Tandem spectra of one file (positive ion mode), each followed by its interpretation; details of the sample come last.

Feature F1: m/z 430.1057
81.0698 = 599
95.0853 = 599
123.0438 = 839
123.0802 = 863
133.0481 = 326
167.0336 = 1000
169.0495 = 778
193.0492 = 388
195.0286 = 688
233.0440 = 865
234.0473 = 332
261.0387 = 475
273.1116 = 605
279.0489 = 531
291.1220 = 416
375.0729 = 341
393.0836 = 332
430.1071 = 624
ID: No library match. Formula candidates: C20H20N3O6S+, score 0.86. The first would be C20H19N3O6S as [M+H]+. If C20H20N3O6S+: main product ions: 273.1116 C16H17O4+, 261.0387 C13H9O6+, 233.0440 C12H9O5+, 195.0286 C9H7O5+, 193.0492 C10H9O4+, 169.0495 C8H9O4+, 167.0336 C8H7O4+, 123.0802 C8H11O+, 123.0438 C7H7O2+, 95.0853 C7H11+, 81.0698 C6H9+. RT 216 s.

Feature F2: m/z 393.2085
71.0854 = 84 C5H11+
81.0698 = 123 C6H9+
86.0963 = 175 C5H12N+
123.1168 = 113 C9H15+
149.0232 = 456 C8H5O3+
150.0264 = 248
163.0724 = 952 C6H7N6+
165.0881 = 115 C6H9N6+
167.0334 = 92 C8H7O4+
177.0881 = 696 C7H9N6+
195.0986 = 88 C7H11N6O+
202.1070 = 81 C9H16NO4+
207.0986 = 1000 C8H11N6O+
225.1087 = 138 C7H17N2O6+
239.1247 = 289
255.1197 = 181
269.1352 = 508
283.1505 = 93 C11H19N6O3+
ID: [M+H]+ of C14H28N6O7; a weak lead is COCOCN(CO)c1nc(N(CO)COC)nc(N(COC)COC)n1 or something close to it. Confidence 0.51. RT 217 s.
Chance of each structure for C14H28N6O7 [M+H]+: COCOCN(CO)c1nc(N(CO)COC)nc(N(COC)COC)n1, p=0.32 | not listed, p=0.68

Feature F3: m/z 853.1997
123.0438 = 76 C7H7O2+
123.0801 = 100 C8H11O+
131.0523 = 72 C6H11OS+
137.0456 = 116 C5H13S2+
167.0337 = 83 C8H7O4+
169.0493 = 105 C8H9O4+
195.0289 = 138
213.0576 = 78 C10H13O3S+
233.0440 = 118
259.0629 = 100 C11H15O5S+
261.0391 = 121
273.1116 = 115 C16H17O4+
279.0493 = 129 C13H11O7+
291.1221 = 109 C16H19O5+
391.0836 = 66 C19H19O7S+
427.1053 = 1000 C19H23O9S+
427.1601 = 118
428.1086 = 126
ID: Tentative composition C38H45O18S2+. Confidence 0.60. RT 217 s.

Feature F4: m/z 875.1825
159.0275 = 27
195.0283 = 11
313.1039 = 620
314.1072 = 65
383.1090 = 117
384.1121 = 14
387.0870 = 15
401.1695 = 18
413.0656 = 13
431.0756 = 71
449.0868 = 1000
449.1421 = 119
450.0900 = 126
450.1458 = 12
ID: Tentative composition C38H44NaO18S2+. Confidence 0.66. RT 217 s.

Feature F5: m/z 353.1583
69.0698 = 151 C5H9+
81.0698 = 142 C6H9+
93.0697 = 188 C7H9+
97.0646 = 387 C6H9O+
99.0802 = 220 C6H11O+
113.0595 = 132 C6H9O2+
115.0752 = 140 C6H11O2+
123.0438 = 297 C7H7O2+
139.0388 = 119 C7H7O3+
139.0751 = 256 C8H11O2+
157.0856 = 328 C8H13O3+
195.0286 = 134 C9H7O5+
197.0805 = 121 C10H13O4+
203.1063 = 1000 C13H15O2+
204.1097 = 229
205.0491 = 155 C11H9O4+
289.1068 = 107 C16H17O5+ (C2H8O2 lost)
307.1165 = 151 C16H19O6+ (C2H6O lost)
ID: Likely formula C18H24O7 ([M+H]+, ion C18H25O7+). This scan alone may not settle the call. Confidence 0.77. RT 217 s.

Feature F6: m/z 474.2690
67.0543 = 12
76.0756 = 91 C3H10NO+
81.0698 = 72 C6H9+
84.0806 = 63 C5H10N+
95.0854 = 23
99.0438 = 11
116.1068 = 1000 C6H14NO+
117.1102 = 31
123.0802 = 11
123.1166 = 176 C9H15+
142.1224 = 49 C8H16NO+
145.0494 = 32
159.0649 = 65 C7H11O4+
185.0557 = 13
198.1848 = 32
216.1228 = 25
429.1090 = 11
474.2726 = 378 C23H40NO9+ (precursor)
ID: Tentative composition C23H40NO9+. Confidence 0.51. RT 218 s.

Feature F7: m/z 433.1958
55.0545 = 25
81.0698 = 30
83.0601 = 14
95.0853 = 15
97.1010 = 25
99.0803 = 15
111.0551 = 222 C5H7N2O+
123.0801 = 10
167.0335 = 137 C8H7O4+
195.0285 = 207 C9H7O5+
196.0318 = 13
291.1222 = 10
401.1696 = 1000 C21H25N2O6+ (CH4O lost)
402.1728 = 157
ID: Likely formula C22H28N2O7 ([M+H]+, ion C22H29N2O7+). Confidence 0.86. RT 218 s.

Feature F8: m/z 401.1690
55.0545 = 67 C4H7+
81.0697 = 79 C6H9+
83.0602 = 36 C4H7N2+
95.0853 = 35 C7H11+
97.1010 = 46 C7H13+
99.0802 = 35 C6H11O+
111.0550 = 486 C5H7N2O+
112.0584 = 16
123.0801 = 18
167.0334 = 391 C8H7O4+
168.0368 = 20
189.0542 = 18
193.0492 = 19
195.0284 = 389 C9H7O5+
196.0317 = 24
273.1119 = 15
291.1220 = 17
401.1694 = 1000 C21H25N2O6+ (precursor)
ID: Likely formula C21H24N2O6 ([M+H]+, ion C21H25N2O6+). This scan alone may not settle the call. Confidence 0.78. RT 218 s.

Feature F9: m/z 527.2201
163.0723 = 19 C8H12NaO2+
165.0880 = 15 C8H14NaO2+
177.0880 = 14 C9H14NaO2+
187.0572 = 16 C6H12NaO5+
195.0986 = 26 C9H16NaO3+
205.0678 = 23 C6H14NaO6+
207.0983 = 16 C10H16NaO3+
239.1247 = 12 C11H20NaO4+
252.0841 = 18 C10H15NNaO5+
301.1517 = 14 C15H22N2NaO3+
363.1518 = 40 C16H24N2NaO6+
413.1887 = 15 C17H30N2NaO8+
416.1517 = 209 C16H27NNaO10+
417.1555 = 19
465.2186 = 14 C21H34N2NaO8+ (CH2O3 lost)
499.2250 = 58 C21H36N2NaO10+ (CO lost)
509.2104 = 32 C22H34N2NaO10+ (H2O lost)
527.2202 = 1000 C22H36N2NaO11+ (precursor)
ID: Tentative composition C22H36N2NaO11+. Confidence 0.51. RT 219 s.

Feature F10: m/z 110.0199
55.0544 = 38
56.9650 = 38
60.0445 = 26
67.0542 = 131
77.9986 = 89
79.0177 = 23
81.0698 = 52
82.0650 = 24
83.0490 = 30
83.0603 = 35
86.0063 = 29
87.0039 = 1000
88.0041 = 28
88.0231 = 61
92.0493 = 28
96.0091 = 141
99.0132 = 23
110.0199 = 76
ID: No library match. No confident formula. RT 219 s.

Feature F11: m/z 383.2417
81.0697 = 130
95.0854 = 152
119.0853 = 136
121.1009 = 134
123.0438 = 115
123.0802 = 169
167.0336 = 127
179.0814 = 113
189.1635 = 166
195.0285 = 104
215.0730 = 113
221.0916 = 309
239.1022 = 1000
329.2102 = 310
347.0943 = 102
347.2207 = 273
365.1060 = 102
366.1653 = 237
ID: Ion formula C21H35O6+; adduct and structure open. This scan alone may not settle the call. RT 220 s.

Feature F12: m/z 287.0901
113.0595 = 124 C6H9O2+
119.0489 = 71 C8H7O+
128.1067 = 62
163.0386 = 70 C9H7O3+
171.0800 = 83 C12H11O+
190.0597 = 65
203.0335 = 76 C11H7O4+ (C5H8O lost)
213.0905 = 154 C14H13O2+ (C2H2O3 lost)
223.0749 = 85 C15H11O2+ (CH2O2 + H2O lost)
226.0621 = 87
231.0284 = 79 C12H7O5+ (C4H8 lost)
241.0854 = 1000 C15H13O3+ (CH2O2 lost)
242.0888 = 86
247.0935 = 366
259.0965 = 94 C15H15O4+ (CO lost)
269.0803 = 713 C16H13O4+ (H2O lost)
270.0830 = 64
287.0895 = 824 C16H15O5+ (precursor)
ID: Tentative composition C16H15O5+. Confidence 0.72. RT 221 s.

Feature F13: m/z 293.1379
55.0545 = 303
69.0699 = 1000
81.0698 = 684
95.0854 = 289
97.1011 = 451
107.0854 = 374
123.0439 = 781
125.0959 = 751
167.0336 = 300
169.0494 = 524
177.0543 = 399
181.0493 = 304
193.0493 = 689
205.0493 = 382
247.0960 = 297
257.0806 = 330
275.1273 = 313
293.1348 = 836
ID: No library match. No confident formula. Mass differences fit H2O to 275.1273, C2H6O to 247.0960. By mass alone: 169.0494 C8H9O4+, 125.0959 C8H13O+, 123.0439 C7H7O2+, 107.0854 C8H11+, 97.1011 C7H13+, 95.0854 C7H11+, 81.0698 C6H9+, 69.0699 C5H9+, 55.0545 C4H7+. RT 222 s.

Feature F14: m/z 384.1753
82.0650 = 133 C5H8N+
86.0962 = 67 C5H12N+
152.0703 = 162 C8H10NO2+
179.0813 = 123 C9H11N2O2+
180.0652 = 93 C9H10NO3+
221.0918 = 298 C11H13N2O3+
223.1080 = 63 C11H15N2O3+
225.1106 = 87
239.1022 = 1000 C11H15N2O4+
240.1052 = 80
245.1509 = 148 C14H19N3O+•
261.1067 = 288
313.1407 = 63
323.1430 = 88
329.2107 = 68
337.1588 = 354
366.1644 = 185 C17H24N3O6+ (H2O lost)
384.1774 = 380 C17H26N3O7+ (precursor)
ID: Tentative composition C17H26N3O7+. Confidence 0.59. RT 222 s.

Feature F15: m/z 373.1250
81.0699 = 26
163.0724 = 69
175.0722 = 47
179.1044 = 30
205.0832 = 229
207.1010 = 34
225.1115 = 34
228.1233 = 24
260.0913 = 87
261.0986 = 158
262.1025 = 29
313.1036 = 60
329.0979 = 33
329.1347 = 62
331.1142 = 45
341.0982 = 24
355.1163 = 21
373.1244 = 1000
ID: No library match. No confident formula. Mass differences fit CH4O to 341.0982, C2H2O to 331.1142, CO2 to 329.1347, C2H4O2 to 313.1036. By mass alone: 81.0699 C6H9+. RT 223 s.

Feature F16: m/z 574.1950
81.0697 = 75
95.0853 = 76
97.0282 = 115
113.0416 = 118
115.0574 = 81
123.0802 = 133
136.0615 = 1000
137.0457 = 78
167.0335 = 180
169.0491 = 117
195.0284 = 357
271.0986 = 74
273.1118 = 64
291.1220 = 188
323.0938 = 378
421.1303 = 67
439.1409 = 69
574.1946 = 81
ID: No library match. Formula candidates: C26H32N5O8S+, score 0.18. By mass alone: 169.0491 C8H9O4+, 137.0457 C5H5N4O+, 136.0615 C5H6N5+, 123.0802 C8H11O+, 97.0282 C5H5O2+, 95.0853 C7H11+, 81.0697 C6H9+. Often a marker: 136.0615 (protonated adenine); isomers are possible. RT 223 s.

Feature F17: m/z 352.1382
83.0490 = 70 C5H7O+
123.0801 = 17
135.0439 = 37
139.0387 = 325 C7H7O3+
140.0421 = 13
177.0907 = 42 C11H13O2+
188.0829 = 24
191.1061 = 15
194.0444 = 27
203.0338 = 39
203.1062 = 1000 C13H15O2+
204.1096 = 89
219.1013 = 23
247.0959 = 126 C14H15O4+
248.0991 = 13
316.0685 = 12
333.0746 = 14
334.0782 = 60
ID: Tentative composition C17H22NO7+. Confidence 0.89. RT 223 s.

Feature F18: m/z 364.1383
81.0697 = 432 C6H9+
109.0646 = 200 C7H9O+
123.0438 = 235 C7H7O2+
129.0907 = 549 C7H13O2+
144.0804 = 323
153.0405 = 359
163.0723 = 1000
177.0880 = 463
207.0986 = 656
221.1159 = 178 C13H17O3+
239.1244 = 195
241.0853 = 399 C15H13O3+
269.0804 = 433 C16H13O4+ (C2H9NO3 lost)
287.0909 = 364 C16H15O5+ (C2H7NO2 lost)
304.0596 = 221
305.1007 = 359 C16H17O6+ (C2H5NO lost)
327.1942 = 198
345.2043 = 355
ID: Tentative composition C18H22NO7+. Confidence 0.57. RT 224 s.

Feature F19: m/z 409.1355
81.0697 = 26 C6H9+
86.0962 = 43 C5H12N+
95.0853 = 12 C7H11+
119.0214 = 37 C4H4N2NaO+
120.0806 = 24 C8H10N+
123.0798 = 12 C8H11O+
151.0732 = 14 C7H12NaO2+
167.0332 = 14 C8H7O4+
195.0285 = 13 C9H7O5+
233.0436 = 10 C12H9O5+
273.1112 = 10 C16H17O4+
313.1039 = 137 C16H18NaO5+ (C4H4N2O lost)
314.1073 = 13
365.1473 = 12 C19H22N2NaO4+ (CO2 lost)
369.1847 = 26
377.1542 = 22
391.2103 = 16
409.1357 = 1000 C20H22N2NaO6+ (precursor)
ID: Likely formula C20H22N2O6 ([M+Na]+, ion C20H22N2NaO6+). Another ion of the same compound would help confirm this. Confidence 0.71. RT 224 s.

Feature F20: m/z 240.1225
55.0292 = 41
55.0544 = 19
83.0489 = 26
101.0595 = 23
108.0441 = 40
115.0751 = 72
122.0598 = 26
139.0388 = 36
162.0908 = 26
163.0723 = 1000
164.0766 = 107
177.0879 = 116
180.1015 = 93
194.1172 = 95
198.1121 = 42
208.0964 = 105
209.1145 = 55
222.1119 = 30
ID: Likely formula C12H17NO4 ([M+H]+, ion C12H18NO4+). Some main peaks are unassigned, so the spectrum may be mixed. RT 224 s.

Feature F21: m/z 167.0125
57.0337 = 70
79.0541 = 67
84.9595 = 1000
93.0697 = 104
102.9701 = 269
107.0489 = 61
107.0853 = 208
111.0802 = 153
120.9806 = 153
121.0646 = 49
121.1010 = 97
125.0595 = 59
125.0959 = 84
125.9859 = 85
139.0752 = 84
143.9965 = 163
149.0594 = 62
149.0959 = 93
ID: Likely calcium adduct ion: CaC5H7N2O2+. Confidence 0.54. RT 224 s.

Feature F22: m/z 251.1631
81.0698 = 224 C6H9+
93.0697 = 204 C7H9+
95.0853 = 223 C7H11+
107.0854 = 238 C8H11+
123.0801 = 204 C8H11O+
141.0544 = 202 C7H9O3+
145.1009 = 293 C11H13+
159.1165 = 341 C12H15+ (C3H8O3 lost)
187.1479 = 237 C14H19+ (CH2O2 + H2O lost)
191.0698 = 260
205.1218 = 218 C13H17O2+ (C2H6O lost)
206.1169 = 320
209.1167 = 386 C12H17O3+ (C3H6 lost)
215.1426 = 255 C15H19O+ (2 H2O lost)
233.0803 = 224
233.1167 = 249
233.1529 = 497 C15H21O2+ (H2O lost)
251.1626 = 1000 C15H23O3+ (precursor)
ID: Likely formula C15H22O3 ([M+H]+, ion C15H23O3+). Confidence 0.84. RT 225 s.

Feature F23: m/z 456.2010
81.0697 = 31
98.0962 = 33
99.0802 = 35
105.0697 = 35
120.0805 = 111 C8H10N+
123.0438 = 40 C7H7O2+
131.0489 = 22
158.0961 = 38
166.0718 = 40
166.0858 = 32
193.0492 = 42 C10H9O4+
195.0285 = 31
200.1430 = 111 C14H18N+
204.1015 = 113 C12H14NO2+
218.1534 = 37
246.1483 = 1000 C15H20NO2+
247.1516 = 92
456.1996 = 180 C25H30NO7+ (precursor)
ID: Tentative composition C25H30NO7+. Confidence 0.82. RT 225 s.

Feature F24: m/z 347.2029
163.0723 = 1000 C6H7N6+
164.0771 = 31
177.0880 = 136 C7H9N6+
207.0985 = 94
209.1142 = 94
239.1247 = 542
240.1274 = 38
283.1505 = 16
285.1664 = 20
315.1769 = 43 C12H23N6O4+ (CH4O lost)
329.1017 = 36
329.2108 = 15
ID: [M+H]+ of C13H26N6O5; best candidate, uncertain: COCNc1nc(N(COC)COC)nc(N(COC)COC)n1. Likely class: Triazines. Confidence 0.69. RT 226 s.
Chance of each structure for C13H26N6O5 [M+H]+: COCNc1nc(N(COC)COC)nc(N(COC)COC)n1, p=0.69 | not listed, p=0.31

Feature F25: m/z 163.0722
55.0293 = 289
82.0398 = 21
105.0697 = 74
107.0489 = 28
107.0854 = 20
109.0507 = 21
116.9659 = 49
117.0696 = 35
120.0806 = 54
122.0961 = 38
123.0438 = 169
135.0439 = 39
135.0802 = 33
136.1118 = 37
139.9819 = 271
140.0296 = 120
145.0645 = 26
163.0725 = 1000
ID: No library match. No confident formula. By mass alone: 109.0507 C4H5N4+, 107.0854 C8H11+, 107.0489 C7H7O+, 82.0398 C3H4N3+, 55.0293 C2H3N2+. RT 228 s.

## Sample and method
Organism or sample type: Alternaria
Acquired on: Q Exactive
Run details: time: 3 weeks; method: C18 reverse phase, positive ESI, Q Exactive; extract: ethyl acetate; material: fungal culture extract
Project: Chemical and Genetic Fungal Diversity
MassIVE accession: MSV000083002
